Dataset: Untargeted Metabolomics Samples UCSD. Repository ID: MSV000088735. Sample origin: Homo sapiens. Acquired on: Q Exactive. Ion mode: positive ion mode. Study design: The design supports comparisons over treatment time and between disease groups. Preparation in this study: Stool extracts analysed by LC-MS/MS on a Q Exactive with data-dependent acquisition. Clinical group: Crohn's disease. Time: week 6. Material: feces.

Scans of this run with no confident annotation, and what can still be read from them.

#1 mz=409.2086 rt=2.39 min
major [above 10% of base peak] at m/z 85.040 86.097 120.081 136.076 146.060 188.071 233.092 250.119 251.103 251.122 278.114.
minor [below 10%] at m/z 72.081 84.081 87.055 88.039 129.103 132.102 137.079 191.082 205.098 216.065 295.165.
Ion C19H29N4O6+, likely [M+H]+ of C19H28N4O6; structure open. Class: Polypeptides. Confidence 0.99.
Peaks:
  72.081 C4H10N+
  84.081 C5H10N+
  85.040 C3H5N2O+
  86.097 C5H12N+
  87.055 C3H7N2O+
  88.039 C3H6NO2+
  120.081 C8H10N+
  129.103 C6H13N2O+
  132.102 C6H14NO2+
  136.076 C8H10NO+
  146.060 C9H8NO+
  188.071 C11H10NO2+
  191.082 C10H11N2O2+
  205.098 C11H13N2O2+
  216.065 C12H10NO3+
  233.092 C12H13N2O3+
  250.119 C12H16N3O3+
  251.103 C12H15N2O4+
  278.114 C13H16N3O4+
  295.165 C15H23N2O4+
Possible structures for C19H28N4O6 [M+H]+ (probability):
  Asn-Tyr-Ile, CCC(C)C(NC(=O)C(Cc1ccc(O)cc1)NC(=O)C(N)CC(N)=O)C(=O)O 0.10
  Asn-Tyr-Leu, CC(C)CC(NC(=O)C(Cc1ccc(O)cc1)NC(=O)C(N)CC(N)=O)C(=O)O 0.07
  none of these 0.83

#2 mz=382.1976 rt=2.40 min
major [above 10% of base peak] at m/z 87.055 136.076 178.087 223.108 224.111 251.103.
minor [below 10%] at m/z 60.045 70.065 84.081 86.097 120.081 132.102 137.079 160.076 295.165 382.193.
Tentatively Ser-Tyr-Ile, CCC(C)C(NC(=O)C(Cc1ccc(O)cc1)NC(=O)C(N)CO)C(=O)O or a related isomer (C18H27N3O6, [M+H]+). Class: Polypeptides. Confidence 0.52.
Peaks:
  86.097 C5H12N+
  87.055 C3H7N2O+
  136.076 C8H10NO+
  160.076 C10H10NO+
  178.087 C10H12NO2+
  223.108 C11H15N2O3+
  251.103 C12H15N2O4+
Possible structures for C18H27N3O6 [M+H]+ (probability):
  Ser-Tyr-Ile, CCC(C)C(NC(=O)C(Cc1ccc(O)cc1)NC(=O)C(N)CO)C(=O)O 0.18
  Ser-Tyr-Leu, CC(C)CC(NC(=O)C(Cc1ccc(O)cc1)NC(=O)C(N)CO)C(=O)O 0.13
  none of these 0.69

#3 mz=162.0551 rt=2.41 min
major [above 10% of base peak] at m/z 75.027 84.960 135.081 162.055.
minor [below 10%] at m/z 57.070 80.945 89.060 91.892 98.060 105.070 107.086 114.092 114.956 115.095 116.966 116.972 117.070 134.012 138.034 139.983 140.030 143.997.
Tentative composition C9H8NO2+. A better scan would help confirm this.

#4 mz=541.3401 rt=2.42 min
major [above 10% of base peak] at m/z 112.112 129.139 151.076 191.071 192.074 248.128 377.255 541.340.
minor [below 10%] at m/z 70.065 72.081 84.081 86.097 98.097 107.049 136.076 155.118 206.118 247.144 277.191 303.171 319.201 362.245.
Ion C30H45N4O5+, likely [M+H]+ of C30H44N4O5; structure open. Confidence 0.90.
Peaks:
  70.065 C4H8N+
  72.081 C4H10N+
  84.081 C5H10N+
  86.097 C5H12N+
  98.097 C6H12N+
  107.049 C7H7O+
  112.112 C7H14N+
  129.139 C7H17N2+
  136.076 C8H10NO+
  151.076 C9H11O2+
  155.118 C8H15N2O+
  191.071 C11H11O3+
  206.118 C12H16NO2+
  247.144 C14H19N2O2+
  248.128 C14H18NO3+
  319.201 C18H27N2O3+
  362.245 C20H32N3O3+
  377.255 C20H33N4O3+
  541.340 precursor

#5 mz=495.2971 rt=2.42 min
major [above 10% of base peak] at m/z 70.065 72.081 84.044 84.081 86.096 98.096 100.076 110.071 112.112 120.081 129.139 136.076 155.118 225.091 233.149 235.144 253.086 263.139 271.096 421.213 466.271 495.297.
Ion C28H39N4O4+, likely [M+H]+ of C28H38N4O4; structure open. Confidence 0.78.
Peaks:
  70.065 C4H8N+
  72.081 C4H10N+
  84.044 C4H6NO+
  84.081 C5H10N+
  86.096 C5H12N+
  98.096 C6H12N+
  100.076 C5H10NO+
  110.071 C5H8N3+
  112.112 C7H14N+
  120.081 C8H10N+
  129.139 C7H17N2+
  136.076 C8H10NO+
  155.118 C8H15N2O+
  225.091 C15H13O2+
  233.149 C10H21N2O4+
  235.144 C13H19N2O2+
  253.086 C16H13O3+
  263.139 C14H19N2O3+
  271.096 C16H15O4+
  421.213 C25H29N2O4+
  466.271 C27H36N3O4+
  495.297 precursor
Possible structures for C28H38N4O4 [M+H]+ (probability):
  O=C1CC2NCCCNCCCCN(CCCN1)C(=O)CCc1ccc(O)c(c1)Oc1ccc2cc1 (in silico) 0.17
  none of these 0.83

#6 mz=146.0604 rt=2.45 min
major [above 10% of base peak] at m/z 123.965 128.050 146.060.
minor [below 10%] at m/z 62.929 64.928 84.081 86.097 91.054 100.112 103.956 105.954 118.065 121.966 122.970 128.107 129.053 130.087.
Tentative composition C9H8NO+.

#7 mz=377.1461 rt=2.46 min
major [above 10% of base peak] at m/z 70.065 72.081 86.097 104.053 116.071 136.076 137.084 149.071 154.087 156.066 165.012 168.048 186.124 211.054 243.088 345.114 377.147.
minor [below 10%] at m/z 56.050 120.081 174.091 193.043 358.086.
The ion is C17H21N4O6+. Class: Pteridines and derivatives. Confidence 0.99.
Peaks:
  56.050 C3H6N+
  70.065 C4H8N+
  72.081 C4H10N+
  86.097 C5H12N+
  116.071 C5H10NO2+
  120.081 C8H10N+
  136.076 C8H10NO+
  137.084 C8H11NO+•
  149.071 C8H9N2O+
  154.087 C8H12NO2+
  156.066 C7H10NO3+
  174.091 C11H12NO+
  186.124 C8H16N3O2+
  243.088 C12H11N4O2+
  377.147 precursor

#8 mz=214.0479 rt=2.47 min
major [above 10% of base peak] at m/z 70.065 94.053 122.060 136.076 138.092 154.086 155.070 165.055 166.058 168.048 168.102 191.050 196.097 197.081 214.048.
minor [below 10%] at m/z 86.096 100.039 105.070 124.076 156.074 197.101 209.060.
Tentative composition C10H9NNaO3+. Another ion of the same compound would help confirm this. Much of the strong signal is not assigned to this ion.

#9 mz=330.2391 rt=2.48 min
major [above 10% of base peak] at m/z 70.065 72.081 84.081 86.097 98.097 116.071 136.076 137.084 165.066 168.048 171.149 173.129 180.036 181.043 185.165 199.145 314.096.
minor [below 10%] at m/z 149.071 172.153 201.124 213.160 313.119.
Tentatively Val-Val-Ile, CCC(C)C(NC(=O)C(NC(=O)C(N)C(C)C)C(C)C)C(=O)O or a related isomer (C16H31N3O4, [M+H]+). A better scan would help confirm this. Confidence 0.52.
Peaks:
  70.065 C4H8N+
  72.081 C4H10N+
  84.081 C5H10N+
  86.097 C5H12N+
  98.097 C6H12N+
  116.071 C5H10NO2+
  136.076 C8H10NO+
  137.084 C8H11NO+•
  149.071 C8H9N2O+
  165.066 C8H9N2O2+
  171.149 C9H19N2O+
  173.129 C8H17N2O2+
  185.165 C10H21N2O+
  199.145 C10H19N2O2+
  201.124 C9H17N2O3+
  213.160 C11H21N2O2+
Possible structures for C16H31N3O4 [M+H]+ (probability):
  Val-Val-Ile, CCC(C)C(NC(=O)C(NC(=O)C(N)C(C)C)C(C)C)C(=O)O 0.19
  Val-Ile-Val, CCC(C)C(NC(=O)C(N)C(C)C)C(=O)NC(C(=O)O)C(C)C 0.11
  none of these 0.70

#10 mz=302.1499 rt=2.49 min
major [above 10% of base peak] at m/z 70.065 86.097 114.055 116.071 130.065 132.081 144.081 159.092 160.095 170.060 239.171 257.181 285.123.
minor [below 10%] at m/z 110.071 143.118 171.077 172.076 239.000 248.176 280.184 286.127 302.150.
Tentatively trp-pro, NC(Cc1c[nH]c2ccccc12)C(=O)N1CCCC1C(=O)O or a related isomer (C16H19N3O3, [M+H]+). Class: Carboxylic acids and derivatives. Confidence 0.69.
Peaks:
  70.065 C4H8N+
  86.097 C5H12N+
  110.071 C5H8N3+
  114.055 C5H8NO2+
  116.071 C5H10NO2+
  130.065 C9H8N+
  132.081 C9H10N+
  143.118 C7H15N2O+
  144.081 C10H10N+
  159.092 C10H11N2+
  170.060 C11H8NO+
  171.077 C7H11N2O3+
  172.076 C11H10NO+
  285.123 C16H17N2O3+
  302.150 precursor
Possible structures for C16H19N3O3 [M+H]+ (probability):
  trp-pro, NC(Cc1c[nH]c2ccccc12)C(=O)N1CCCC1C(=O)O 0.69
  none of these 0.31

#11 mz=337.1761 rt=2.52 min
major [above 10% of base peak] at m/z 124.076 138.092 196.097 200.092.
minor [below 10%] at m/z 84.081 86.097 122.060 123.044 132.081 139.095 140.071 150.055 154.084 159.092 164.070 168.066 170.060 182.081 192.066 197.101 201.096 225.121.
Ion C17H25N2O5+, likely [M+H]+ of C17H24N2O5; structure open. A better scan would help confirm this. Confidence 0.89.
Peaks:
  84.081 C5H10N+
  86.097 C5H12N+
  122.060 C7H8NO+
  124.076 C7H10NO+
  138.092 C8H12NO+
  140.071 C7H10NO2+
  150.055 C8H8NO2+
  159.092 C10H11N2+
  168.066 C8H10NO3+
  170.060 C11H8NO+
  182.081 C9H12NO3+
  192.066 C10H10NO3+
  196.097 C10H14NO3+
  200.092 C9H14NO4+
Possible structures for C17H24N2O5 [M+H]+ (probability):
  CCC(C)C(NCC(=O)O)C(=O)NC(Cc1ccccc1)C(=O)O (in silico) 0.13
  none of these 0.87

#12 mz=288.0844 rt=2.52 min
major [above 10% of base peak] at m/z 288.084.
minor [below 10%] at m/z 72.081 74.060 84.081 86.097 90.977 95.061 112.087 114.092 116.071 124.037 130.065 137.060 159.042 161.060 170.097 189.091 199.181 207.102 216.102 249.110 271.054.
Tentative composition C13H15NNaO5+. Confidence 0.55.
Peaks:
  72.081 C4H10N+
  74.060 C3H8NO+
  84.081 C5H10N+
  86.097 C5H12N+
  114.092 C6H12NO+
  116.071 C5H10NO2+
  124.037 C4H7NNaO2+
  130.065 C9H8N+
  137.060 C8H9O2+
  159.042 C8H8NaO2+
  161.060 C10H9O2+
  170.097 C12H12N+
  189.091 C12H13O2+
  207.102 C12H15O3+
  288.084 precursor

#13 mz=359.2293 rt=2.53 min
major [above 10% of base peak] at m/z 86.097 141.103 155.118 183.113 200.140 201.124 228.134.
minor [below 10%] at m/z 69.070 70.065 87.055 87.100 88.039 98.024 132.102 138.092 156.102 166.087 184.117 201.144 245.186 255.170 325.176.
Tentatively Asn-Leu-Ile, CCC(C)C(NC(=O)C(CC(C)C)NC(=O)C(N)CC(N)=O)C(=O)O or a related isomer (C16H30N4O5, [M+H]+). Confidence 0.52.
Peaks:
  86.097 C5H12N+
  87.055 C3H7N2O+
  132.102 C6H14NO2+
  138.092 C8H12NO+
  141.103 C7H13N2O+
  155.118 C8H15N2O+
  166.087 C9H12NO2+
  183.113 C9H15N2O2+
  200.140 C9H18N3O2+
  201.124 C9H17N2O3+
  228.134 C10H18N3O3+
  245.186 C12H25N2O3+

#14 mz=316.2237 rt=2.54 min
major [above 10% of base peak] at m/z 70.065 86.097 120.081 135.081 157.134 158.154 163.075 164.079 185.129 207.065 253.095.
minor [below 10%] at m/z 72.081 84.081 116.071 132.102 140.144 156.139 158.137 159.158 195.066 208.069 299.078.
Ion C15H30N3O4+, likely [M+H]+ of C15H29N3O4; structure open. A better scan would help confirm this. Confidence 0.90.
Peaks:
  70.065 C4H8N+
  72.081 C4H10N+
  84.081 C5H10N+
  86.097 C5H12N+
  116.071 C5H10NO2+
  120.081 C8H10N+
  132.102 C6H14NO2+
  135.081 C9H11O+
  140.144 C9H18N+
  156.139 C9H18NO+
  157.134 C8H17N2O+
  158.154 C9H20NO+
  163.075 C10H11O2+
  185.129 C9H17N2O2+

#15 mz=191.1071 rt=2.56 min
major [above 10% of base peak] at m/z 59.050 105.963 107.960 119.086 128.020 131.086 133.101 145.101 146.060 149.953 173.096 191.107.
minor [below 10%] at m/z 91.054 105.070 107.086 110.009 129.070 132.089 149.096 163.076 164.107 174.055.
Tentative composition C12H15O2+. May be an in-source fragment. Much of the strong signal is not assigned to this ion.
